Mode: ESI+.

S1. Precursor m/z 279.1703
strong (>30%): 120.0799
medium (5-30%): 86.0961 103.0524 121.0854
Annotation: Tentatively H-Phe-Leu-OH, CC(C)CC(NC(=O)C(N)Cc1ccccc1)C(=O)O or a related isomer (C15H22N2O3, [M+H]+). Likely class: Carboxylic acids and derivatives. Confidence 0.55. It comes off at 3.1 min.
Peak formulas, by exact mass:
  m/z 120.0799 C8H10N+
  m/z 86.0961 C5H12N+

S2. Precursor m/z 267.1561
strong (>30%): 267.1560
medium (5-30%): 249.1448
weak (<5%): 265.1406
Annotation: Tentatively Brassylic acid, O=C(O)CCCCCCCCCCCC(=O)O or a related isomer (C13H24O4, [M+Na]+). Confidence 0.54. It comes off at 3.4 min.
Chance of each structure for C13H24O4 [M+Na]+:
  Brassylic acid, O=C(O)CCCCCCCCCCCC(=O)O (0.41)
  7-Megastigmene-3,5,6,9-tetraol, CC(O)C=CC1(O)C(C)(C)CC(O)CC1(C)O (0.03)
  not listed (0.56)
Peak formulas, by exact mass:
  m/z 267.1560 C13H24NaO4+ precursor
  m/z 249.1448 C13H22NaO3+ (H2O lost)

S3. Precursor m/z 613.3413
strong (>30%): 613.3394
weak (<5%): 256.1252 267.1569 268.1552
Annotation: Ion formula C26H54NaO14+; adduct and structure open. This ion alone may not settle the call. It comes off at 3.4 min.

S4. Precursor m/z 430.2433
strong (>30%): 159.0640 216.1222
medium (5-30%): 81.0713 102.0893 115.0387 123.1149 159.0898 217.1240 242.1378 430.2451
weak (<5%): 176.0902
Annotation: [M+H]+ of C21H35NO8, probably COC(=O)CCC(=O)OCCN1C(C)(C)CC(OC(=O)CCC(=O)OC)CC1(C)C. Likely class: Carboxylic acids and derivatives. Confidence 0.78. It comes off at 3.4 min.
Chance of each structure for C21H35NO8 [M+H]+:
  COC(=O)CCC(=O)OCCN1C(C)(C)CC(OC(=O)CCC(=O)OC)CC1(C)C (0.78)
  not listed (0.22)
Peak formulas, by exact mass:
  m/z 430.2451 C21H36NO8+ precursor
  m/z 242.1378 C12H20NO4+
  m/z 216.1222 C10H18NO4+
  m/z 176.0902 C7H14NO4+
  m/z 159.0640 C7H11O4+ from *CCOC(=O)CCC(=O)OC
  m/z 115.0387 C5H7O3+ from *C(=O)CCC(=O)OC

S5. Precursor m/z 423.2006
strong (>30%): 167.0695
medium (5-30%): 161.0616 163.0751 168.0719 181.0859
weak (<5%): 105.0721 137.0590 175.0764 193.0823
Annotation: [M+H]+ of C22H30O8; best candidate, uncertain: 5,5'-Dimethoxysecoisolariciresinol, COc1cc(CC(CO)C(CO)Cc2cc(OC)c(O)c(OC)c2)cc(OC)c1O. Likely class: Dibenzylbutane lignans. Confidence 0.53. It comes off at 3.5 min.
Chance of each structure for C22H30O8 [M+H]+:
  5,5'-Dimethoxysecoisolariciresinol, COc1cc(CC(CO)C(CO)Cc2cc(OC)c(O)c(OC)c2)cc(OC)c1O (0.53)
  COc1cc(CC(O)C(O)CC(O)CCc2cc(OC)c(O)c(OC)c2)ccc1O (0.04)
  not listed (0.43)
Peak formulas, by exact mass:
  m/z 181.0859 C10H13O3+
  m/z 167.0695 C9H11O3+
  m/z 163.0751 C10H11O2+
  m/z 137.0590 C8H9O2+

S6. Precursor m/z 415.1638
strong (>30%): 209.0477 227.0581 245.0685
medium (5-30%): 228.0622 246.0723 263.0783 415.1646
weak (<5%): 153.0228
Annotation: Reads as calcium adduct ion (CaC18H31O8+). This scan alone may not settle the call. Confidence 0.69. It comes off at 3.6 min.

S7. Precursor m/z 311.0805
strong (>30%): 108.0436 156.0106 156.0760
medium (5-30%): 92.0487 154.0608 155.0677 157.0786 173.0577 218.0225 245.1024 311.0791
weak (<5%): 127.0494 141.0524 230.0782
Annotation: [M+H]+ of C12H14N4O4S, probably Sulfadimethoxine, COc1cc(NS(=O)(=O)c2ccc(N)cc2)nc(OC)n1. Likely class: Benzene and substituted derivatives. Confidence 0.79. It comes off at 3.9 min.
Chance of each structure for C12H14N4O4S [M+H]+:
  Sulfadimethoxine, COc1cc(NS(=O)(=O)c2ccc(N)cc2)nc(OC)n1 (0.79)
  sulphamoprine, COc1cc(OC)nc(NS(=O)(=O)c2ccc(N)cc2)n1 (0.09)
  Sulfadoxine, COc1ncnc(NS(=O)(=O)c2ccc(N)cc2)c1OC (0.05)
  not listed (0.07)
Peak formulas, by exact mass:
  m/z 311.0791 C12H15N4O4S+ precursor
  m/z 245.1024 C12H13N4O2+ (H2O2S lost)
  m/z 218.0225 C6H8N3O4S+ from *S(=O)(=O)Nc1cc(OC)nc(OC)n1
  m/z 156.0760 C6H10N3O2+ from *Nc1cc(OC)nc(OC)n1
  m/z 156.0106 C6H6NO2S+ from *S(=O)(=O)c1ccc(N)cc1
  m/z 154.0608 C6H8N3O2+ from *Nc1cc(OC)nc(OC)n1
  m/z 127.0494 C5H7N2O2+
  m/z 108.0436 C6H6NO+
  m/z 92.0487 C6H6N+ from *c1ccc(N)cc1

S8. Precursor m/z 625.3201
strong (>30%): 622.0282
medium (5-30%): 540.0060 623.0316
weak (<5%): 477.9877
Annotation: Ion formula C30H50NaO12+; adduct and structure open. This ion alone may not settle the call. Some main peaks are unassigned, so the spectrum may be mixed. It comes off at 5.8 min.

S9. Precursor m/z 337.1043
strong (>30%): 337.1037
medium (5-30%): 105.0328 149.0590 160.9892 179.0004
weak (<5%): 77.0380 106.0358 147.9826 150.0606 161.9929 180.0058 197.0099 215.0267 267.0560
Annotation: [M+Na]+ of C18H18O5, probably Diethylene glycol dibenzoate, O=C(OCCOCCOC(=O)c1ccccc1)c1ccccc1. It comes off at 6.1 min.

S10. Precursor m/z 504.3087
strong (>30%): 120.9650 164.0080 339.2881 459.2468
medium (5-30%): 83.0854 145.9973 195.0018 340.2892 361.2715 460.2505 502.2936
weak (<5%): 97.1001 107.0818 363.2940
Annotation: Ion formula C25H47NO7P+; adduct and structure open. Likely class: Glycerophospholipids. This scan alone may not settle the call. Confidence 0.94. It comes off at 6.5 min.
Peak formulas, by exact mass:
  m/z 459.2468 C23H40O7P+ (C2H7N lost)
  m/z 361.2715 C23H37O3+
  m/z 339.2881 C21H39O3+
  m/z 97.1001 C7H13+
  m/z 83.0854 C6H11+

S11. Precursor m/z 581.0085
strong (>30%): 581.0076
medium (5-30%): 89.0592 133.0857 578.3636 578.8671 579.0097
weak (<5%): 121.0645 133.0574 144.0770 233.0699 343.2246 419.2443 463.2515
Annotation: Small ions: 133.0857 C6H13O3+, 121.0645 C8H9O+, 89.0592 C4H9O2+. No confident formula. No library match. It comes off at 6.9 min.

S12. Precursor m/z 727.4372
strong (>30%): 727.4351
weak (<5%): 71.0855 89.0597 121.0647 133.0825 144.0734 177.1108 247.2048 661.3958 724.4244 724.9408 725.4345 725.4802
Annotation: Small ions: 121.0647 C8H9O+, 89.0597 C4H9O2+, 71.0855 C5H11+. No confident formula. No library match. It comes off at 6.9 min.

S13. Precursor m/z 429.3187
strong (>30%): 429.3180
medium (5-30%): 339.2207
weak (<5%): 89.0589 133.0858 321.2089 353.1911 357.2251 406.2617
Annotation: Tentative composition C22H46NaO6+. It comes off at 7.2 min.

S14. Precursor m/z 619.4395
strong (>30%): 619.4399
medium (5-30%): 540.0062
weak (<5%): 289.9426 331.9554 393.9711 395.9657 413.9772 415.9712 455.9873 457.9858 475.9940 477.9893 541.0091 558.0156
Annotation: Tentative composition C31H64NaO10+. This ion alone may not settle the call. It comes off at 7.3 min.

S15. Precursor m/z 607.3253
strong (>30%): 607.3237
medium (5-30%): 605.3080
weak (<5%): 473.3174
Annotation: Tentative composition C34H48NaO8+. This scan alone may not settle the call. It comes off at 7.5 min.

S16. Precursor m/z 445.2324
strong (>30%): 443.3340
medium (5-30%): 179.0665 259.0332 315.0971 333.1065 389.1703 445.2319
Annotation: Tentative composition C20H39NaO7P+. Some main peaks are unassigned, so the spectrum may be mixed. It comes off at 7.5 min.

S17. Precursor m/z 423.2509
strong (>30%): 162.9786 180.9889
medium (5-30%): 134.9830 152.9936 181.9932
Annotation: [M+H]+ of C20H39O7P; best candidate, uncertain: dibutyl 2-dibutoxyphosphorylbutanedioate, CCCCOC(=O)CC(C(=O)OCCCC)P(=O)(OCCCC)OCCCC. Likely class: Organic phosphonic acids and derivatives. Confidence 0.64. It comes off at 7.5 min.
Chance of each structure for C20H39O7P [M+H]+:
  dibutyl 2-dibutoxyphosphorylbutanedioate, CCCCOC(=O)CC(C(=O)OCCCC)P(=O)(OCCCC)OCCCC (0.64)
  not listed (0.36)
Peak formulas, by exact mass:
  m/z 180.9889 C4H6O6P+
  m/z 162.9786 C4H4O5P+
  m/z 152.9936 C3H6O5P+
  m/z 134.9830 C3H4O4P+

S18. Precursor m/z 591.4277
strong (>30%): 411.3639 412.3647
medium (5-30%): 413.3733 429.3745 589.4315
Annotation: Tentative composition C35H59O7+. This scan alone may not settle the call. It comes off at 8.0 min.

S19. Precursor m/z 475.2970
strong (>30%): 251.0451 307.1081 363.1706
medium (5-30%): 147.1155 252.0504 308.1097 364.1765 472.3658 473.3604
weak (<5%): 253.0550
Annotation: Likely formula C28H43O4P ([M+H]+, ion C28H44O4P+). Likely class: Organic phosphoric acids and derivatives. Confidence 0.89. It comes off at 8.0 min.
Chance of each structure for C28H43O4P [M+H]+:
  bis(2,4-ditert-butylphenyl) hydrogen phosphate, CC(C)(C)c1ccc(OP(=O)(O)Oc2ccc(C(C)(C)C)cc2C(C)(C)C)c(C(C)(C)C)c1 (0.30)
  bis(2,6-ditert-butylphenyl) hydrogen phosphate, CC(C)(C)c1cccc(C(C)(C)C)c1OP(=O)(O)Oc1c(C(C)(C)C)cccc1C(C)(C)C (0.07)
  CC(C)(C)CC(C)(C)c1ccc(OP(=O)(O)Oc2ccc(C(C)(C)CC(C)(C)C)cc2)cc1 (0.04)
  bis(3,5-ditert-butylphenyl) hydrogen phosphate, CC(C)(C)c1cc(OP(=O)(O)Oc2cc(C(C)(C)C)cc(C(C)(C)C)c2)cc(C(C)(C)C)c1 (0.03)
  not listed (0.56)
Peak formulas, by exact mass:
  m/z 363.1706 C20H28O4P+
  m/z 307.1081 C16H20O4P+
  m/z 251.0451 C12H12O4P+
  m/z 147.1155 C11H15+

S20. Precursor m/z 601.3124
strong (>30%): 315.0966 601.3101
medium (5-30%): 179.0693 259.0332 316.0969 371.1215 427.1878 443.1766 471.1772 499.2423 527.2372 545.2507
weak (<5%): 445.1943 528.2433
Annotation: Likely formula C28H51O10P ([M+Na]+, ion C28H51NaO10P+). Confidence 0.82. It comes off at 8.3 min.
Peak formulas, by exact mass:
  m/z 601.3101 C28H51NaO10P+ precursor
  m/z 527.2372 C24H41NaO9P+ (C4H10O lost)
  m/z 443.1766 C19H33NaO8P+
  m/z 371.1215 C15H25NaO7P+
  m/z 259.0332 C8H13NaO6P+
  m/z 179.0693 C10H11O3+

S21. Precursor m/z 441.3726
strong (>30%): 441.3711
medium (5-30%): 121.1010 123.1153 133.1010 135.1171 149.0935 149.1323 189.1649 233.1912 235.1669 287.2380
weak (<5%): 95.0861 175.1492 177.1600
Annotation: Ion formula C30H49O2+; adduct and structure open. This scan alone may not settle the call. It comes off at 9.0 min.

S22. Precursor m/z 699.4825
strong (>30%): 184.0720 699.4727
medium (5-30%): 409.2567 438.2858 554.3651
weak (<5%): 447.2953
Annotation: Ranked ion formulas (unconfirmed): C34H73N2O8P2+ (score 0.14, explains 100%). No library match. It comes off at 9.1 min.

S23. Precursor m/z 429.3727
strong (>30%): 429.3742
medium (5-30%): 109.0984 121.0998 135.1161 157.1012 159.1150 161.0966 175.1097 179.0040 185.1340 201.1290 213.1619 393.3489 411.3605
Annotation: Losses from the precursor: H2O to 411.3605, 2 H2O to 393.3489. Small ions: 157.1012 C12H13+, 135.1161 C10H15+, 121.0998 C9H13+. No confident formula. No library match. It comes off at 9.5 min.

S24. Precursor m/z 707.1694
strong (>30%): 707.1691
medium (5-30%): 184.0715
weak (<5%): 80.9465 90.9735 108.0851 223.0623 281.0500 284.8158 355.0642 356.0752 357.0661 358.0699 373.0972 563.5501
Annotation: Likely siloxane background ion. This scan alone may not settle the call. Confidence 0.93. It comes off at 9.6 min.

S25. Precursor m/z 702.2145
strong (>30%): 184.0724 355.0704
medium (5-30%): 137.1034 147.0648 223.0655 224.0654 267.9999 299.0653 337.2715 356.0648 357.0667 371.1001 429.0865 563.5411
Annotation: Likely siloxane background ion. This scan alone may not settle the call. Confidence 0.93. It comes off at 9.6 min.

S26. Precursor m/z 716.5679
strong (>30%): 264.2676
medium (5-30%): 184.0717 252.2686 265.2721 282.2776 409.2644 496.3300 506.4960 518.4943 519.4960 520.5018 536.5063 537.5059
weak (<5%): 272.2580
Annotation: A weak lead: HexCer 34:1;O3, C40H77NO9, [M+H]+. Confidence 0.69. It comes off at 9.8 min.
Peak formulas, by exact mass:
  m/z 282.2776 C18H36NO+
  m/z 272.2580 C16H34NO2+
  m/z 264.2676 C18H34N+
  m/z 252.2686 C17H34N+

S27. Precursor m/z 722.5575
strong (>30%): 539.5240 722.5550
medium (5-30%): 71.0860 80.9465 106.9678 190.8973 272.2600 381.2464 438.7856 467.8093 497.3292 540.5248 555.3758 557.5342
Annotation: Tentative composition C42H76NO8+. This scan alone may not settle the call. It comes off at 10.0 min.

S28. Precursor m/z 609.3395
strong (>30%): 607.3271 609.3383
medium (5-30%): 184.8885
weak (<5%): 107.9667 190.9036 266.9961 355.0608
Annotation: Tentative composition C34H50NaO8+. This scan alone may not settle the call. It comes off at 10.0 min.

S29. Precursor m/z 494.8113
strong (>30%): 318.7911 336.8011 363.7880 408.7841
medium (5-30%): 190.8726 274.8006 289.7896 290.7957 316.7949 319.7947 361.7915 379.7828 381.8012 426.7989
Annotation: Likely inorganic or metal-containing ion. Confidence 0.80. It comes off at 10.4 min.

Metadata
Organism or sample type: Homo sapiens
Mass spectrometer: maXis
Sample: treatment: after probiotic supplement; material: vaginal swab; method: C18 RP-UHPLC, positive, Bruker maXis Impact; clinical group: pregnant
Study: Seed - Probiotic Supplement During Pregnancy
